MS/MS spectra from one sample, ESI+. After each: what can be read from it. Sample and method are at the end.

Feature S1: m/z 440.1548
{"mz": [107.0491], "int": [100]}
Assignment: Best ion formula, uncertain: C20H26NO10+.

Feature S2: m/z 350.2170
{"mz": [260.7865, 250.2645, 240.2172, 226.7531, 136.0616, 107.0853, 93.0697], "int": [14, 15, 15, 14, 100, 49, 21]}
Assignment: The ion is C16H32NO7+. A better scan would help confirm this.

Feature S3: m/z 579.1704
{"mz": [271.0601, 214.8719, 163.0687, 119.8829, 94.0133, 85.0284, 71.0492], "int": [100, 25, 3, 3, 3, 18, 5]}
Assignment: Tentatively Rhoifolin, CC1OC(OC2C(Oc3cc(O)c4c(=O)cc(-c5ccc(O)cc5)oc4c3)OC(CO)C(O)C2O)C(O)C(O)C1O or a related isomer (C27H30O14, [M+H]+).

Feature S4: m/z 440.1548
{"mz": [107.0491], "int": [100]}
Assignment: Best ion formula, uncertain: C20H26NO10+.

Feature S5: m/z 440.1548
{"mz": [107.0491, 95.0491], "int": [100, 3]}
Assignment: Best ion formula, uncertain: C20H26NO10+.

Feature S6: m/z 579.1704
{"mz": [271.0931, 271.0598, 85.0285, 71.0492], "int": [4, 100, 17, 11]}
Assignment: Tentatively Rhoifolin, CC1OC(OC2C(Oc3cc(O)c4c(=O)cc(-c5ccc(O)cc5)oc4c3)OC(CO)C(O)C2O)C(O)C(O)C1O or a related isomer (C27H30O14, [M+H]+).

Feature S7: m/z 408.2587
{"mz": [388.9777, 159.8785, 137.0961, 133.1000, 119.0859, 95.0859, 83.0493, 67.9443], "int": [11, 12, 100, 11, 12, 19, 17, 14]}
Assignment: Likely formula C19H34O8 ([M+NH4]+, ion C19H38NO8+). A better scan would help confirm this.

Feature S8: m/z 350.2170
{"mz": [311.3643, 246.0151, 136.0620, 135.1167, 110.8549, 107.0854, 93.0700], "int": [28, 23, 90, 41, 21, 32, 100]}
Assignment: Best ion formula, uncertain: C16H32NO7+.
Chance of each structure for C16H28O7 [M+NH4]+: CC(C)=CCC(O)C(C)=CCOC1OC(CO)C(O)C(O)C1O: 0.16 | CC(C)C1(OC2OC(CO)C(O)C(O)C2O)CC=C(CO)CC1: 0.05 | CC1=CC(OC2OC(CO)C(O)C(O)C2O)C(C(C)C)CC1O: 0.03 | something else: 0.76

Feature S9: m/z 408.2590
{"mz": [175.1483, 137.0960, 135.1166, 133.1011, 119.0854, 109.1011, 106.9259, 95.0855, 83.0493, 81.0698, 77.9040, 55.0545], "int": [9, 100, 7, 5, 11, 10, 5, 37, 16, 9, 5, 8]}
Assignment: Likely formula C19H34O8 ([M+NH4]+, ion C19H38NO8+). A better scan would help confirm this.

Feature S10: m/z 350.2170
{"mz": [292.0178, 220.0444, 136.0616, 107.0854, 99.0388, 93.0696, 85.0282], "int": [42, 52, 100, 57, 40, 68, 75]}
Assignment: The ion is C16H32NO7+. A better scan would help confirm this.

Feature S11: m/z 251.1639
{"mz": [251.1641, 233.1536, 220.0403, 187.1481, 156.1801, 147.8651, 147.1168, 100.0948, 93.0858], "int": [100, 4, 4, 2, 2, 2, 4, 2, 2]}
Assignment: Mass differences fit H2O to 233.1536, CH2O2 + H2O to 187.1481. Best ion formula, uncertain: C15H23O3+.

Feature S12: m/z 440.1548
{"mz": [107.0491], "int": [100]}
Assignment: Best ion formula, uncertain: C20H26NO10+.

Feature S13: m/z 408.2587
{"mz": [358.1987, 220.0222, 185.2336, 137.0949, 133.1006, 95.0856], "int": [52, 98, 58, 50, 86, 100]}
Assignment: Likely formula C19H34O8 ([M+NH4]+, ion C19H38NO8+). A better scan would help confirm this.

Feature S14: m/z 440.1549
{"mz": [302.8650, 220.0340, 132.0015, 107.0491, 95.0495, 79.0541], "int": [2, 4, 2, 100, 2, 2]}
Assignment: Best ion formula, uncertain: C20H26NO10+.

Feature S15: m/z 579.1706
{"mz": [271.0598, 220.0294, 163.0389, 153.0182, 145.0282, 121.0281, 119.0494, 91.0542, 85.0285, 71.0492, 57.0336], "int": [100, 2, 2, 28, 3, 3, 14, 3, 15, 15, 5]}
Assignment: Tentatively Rhoifolin, CC1OC(OC2C(Oc3cc(O)c4c(=O)cc(-c5ccc(O)cc5)oc4c3)OC(CO)C(O)C2O)C(O)C(O)C1O or a related isomer (C27H30O14, [M+H]+).
